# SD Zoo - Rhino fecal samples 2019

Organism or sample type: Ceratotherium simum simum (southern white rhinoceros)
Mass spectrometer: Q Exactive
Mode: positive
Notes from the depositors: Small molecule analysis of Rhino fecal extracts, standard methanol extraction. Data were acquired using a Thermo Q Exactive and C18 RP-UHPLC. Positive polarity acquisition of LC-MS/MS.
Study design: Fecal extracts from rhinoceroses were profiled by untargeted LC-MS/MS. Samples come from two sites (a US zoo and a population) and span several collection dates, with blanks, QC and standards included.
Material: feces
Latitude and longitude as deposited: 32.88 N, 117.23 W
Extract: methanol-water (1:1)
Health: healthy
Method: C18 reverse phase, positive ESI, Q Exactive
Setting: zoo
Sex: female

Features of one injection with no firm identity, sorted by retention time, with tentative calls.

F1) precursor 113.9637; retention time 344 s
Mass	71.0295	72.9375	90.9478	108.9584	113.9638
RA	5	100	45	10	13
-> Reads as iron adduct ion (FeC2H4NO+). Confidence 0.97.

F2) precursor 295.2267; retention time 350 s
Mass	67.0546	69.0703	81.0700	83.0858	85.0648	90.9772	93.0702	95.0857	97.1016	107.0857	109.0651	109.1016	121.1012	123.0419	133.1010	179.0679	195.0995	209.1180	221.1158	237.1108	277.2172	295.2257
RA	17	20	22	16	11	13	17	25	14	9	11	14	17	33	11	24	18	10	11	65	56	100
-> Ion formula C18H31O3+; adduct and structure open. Confidence 0.99.
Peak formulas, by exact mass: m/z 67.0546 C5H7+; m/z 69.0703 C5H9+; m/z 81.0700 C6H9+; m/z 83.0858 C6H11+; m/z 85.0648 C5H9O+; m/z 93.0702 C7H9+; m/z 95.0857 C7H11+; m/z 97.1016 C7H13+; m/z 107.0857 C8H11+; m/z 109.0651 C7H9O+; m/z 109.1016 C8H13+; m/z 121.1012 C9H13+; m/z 133.1010 C10H13+; m/z 209.1180 C12H17O3+ loss of C6H14; m/z 277.2172 C18H29O2+ loss of H2O; m/z 295.2257 C18H31O3+ (precursor)

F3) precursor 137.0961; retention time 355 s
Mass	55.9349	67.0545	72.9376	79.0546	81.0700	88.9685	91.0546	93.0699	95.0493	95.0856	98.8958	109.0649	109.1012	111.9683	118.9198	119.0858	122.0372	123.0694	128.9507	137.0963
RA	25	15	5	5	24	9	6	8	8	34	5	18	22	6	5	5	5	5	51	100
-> Ion formula C9H13O+; adduct and structure open. Confidence 1.00.
Peak formulas, by exact mass: m/z 67.0545 C5H7+ loss of C4H6O; m/z 79.0546 C6H7+ loss of C3H6O; m/z 81.0700 C6H9+ loss of C3H4O; m/z 91.0546 C7H7+ loss of C2H6O; m/z 93.0699 C7H9+ loss of C2H4O; m/z 95.0493 C6H7O+ loss of C3H6; m/z 95.0856 C7H11+ loss of C2H2O; m/z 109.0649 C7H9O+ loss of C2H4; m/z 109.1012 C8H13+ loss of CO; m/z 119.0858 C9H11+ loss of H2O; m/z 137.0963 C9H13O+ (precursor)

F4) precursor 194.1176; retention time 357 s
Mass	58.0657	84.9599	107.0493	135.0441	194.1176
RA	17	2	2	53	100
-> Tentatively (4-carboxyphenyl)methyl-trimethylazanium, C[N+](C)(C)Cc1ccc(C(=O)O)cc1 (C11H16NO2, [M]+). Confidence 0.57.
Ranked candidates for C11H16NO2 [M]+: (4-carboxyphenyl)methyl-trimethylazanium, C[N+](C)(C)Cc1ccc(C(=O)O)cc1 0.57; (3-carboxyphenyl)methyl-trimethylazanium, C[N+](C)(C)Cc1cccc(C(=O)O)c1 0.06; not listed 0.37
Peak formulas, by exact mass: m/z 58.0657 C3H8N+; m/z 107.0493 C7H7O+ loss of C4H9NO; m/z 135.0441 C8H7O2+ loss of C3H9N; m/z 194.1176 C11H16NO2+ (precursor)

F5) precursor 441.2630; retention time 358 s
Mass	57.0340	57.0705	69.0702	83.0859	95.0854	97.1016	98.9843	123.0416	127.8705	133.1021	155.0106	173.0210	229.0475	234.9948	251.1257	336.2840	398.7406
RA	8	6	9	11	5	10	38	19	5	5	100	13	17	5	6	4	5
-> Tentatively the lipid LPG O-14:1 (C20H41O8P, [M+H]+). Confidence 0.62.
Peak formulas, by exact mass: m/z 57.0340 C3H5O+; m/z 57.0705 C4H9+; m/z 69.0702 C5H9+; m/z 83.0859 C6H11+; m/z 95.0854 C7H11+; m/z 97.1016 C7H13+; m/z 98.9843 H4O4P+; m/z 133.1021 C10H13+; m/z 155.0106 C3H8O5P+; m/z 173.0210 C3H10O6P+; m/z 229.0475 C6H14O7P+

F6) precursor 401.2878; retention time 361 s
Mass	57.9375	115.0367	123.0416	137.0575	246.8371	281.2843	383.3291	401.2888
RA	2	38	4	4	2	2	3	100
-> Best ion formula, uncertain: C20H42NaO6+. Confidence 0.68.
Peak formulas, by exact mass: m/z 115.0367 C3H8NaO3+; m/z 281.2843 C19H37O+; m/z 401.2888 C20H42NaO6+ (precursor)

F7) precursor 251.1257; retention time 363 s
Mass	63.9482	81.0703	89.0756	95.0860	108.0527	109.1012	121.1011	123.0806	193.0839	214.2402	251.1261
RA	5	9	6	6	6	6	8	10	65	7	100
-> Ion C12H20NaO4+, likely [M+Na]+ of C12H20O4; structure open. Confidence 0.83.
Peak formulas, by exact mass: m/z 81.0703 C6H9+; m/z 95.0860 C7H11+; m/z 109.1012 C8H13+; m/z 121.1011 C9H13+; m/z 123.0806 C8H11O+; m/z 193.0839 C9H14NaO3+ loss of C3H6O; m/z 251.1261 C12H20NaO4+ (precursor)

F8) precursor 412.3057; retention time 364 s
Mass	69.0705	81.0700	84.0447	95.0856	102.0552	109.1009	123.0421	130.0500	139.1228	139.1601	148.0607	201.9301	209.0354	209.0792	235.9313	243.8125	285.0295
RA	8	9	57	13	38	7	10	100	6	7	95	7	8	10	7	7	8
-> Tentatively the lipid FA 18:1 amide of glutamic acid (C23H41NO5, [M+H]+). Confidence 0.52.
Peak formulas, by exact mass: m/z 69.0705 C5H9+; m/z 81.0700 C6H9+; m/z 84.0447 C4H6NO+; m/z 95.0856 C7H11+; m/z 102.0552 C4H8NO2+; m/z 109.1009 C8H13+; m/z 130.0500 C5H8NO3+; m/z 148.0607 C5H10NO4+
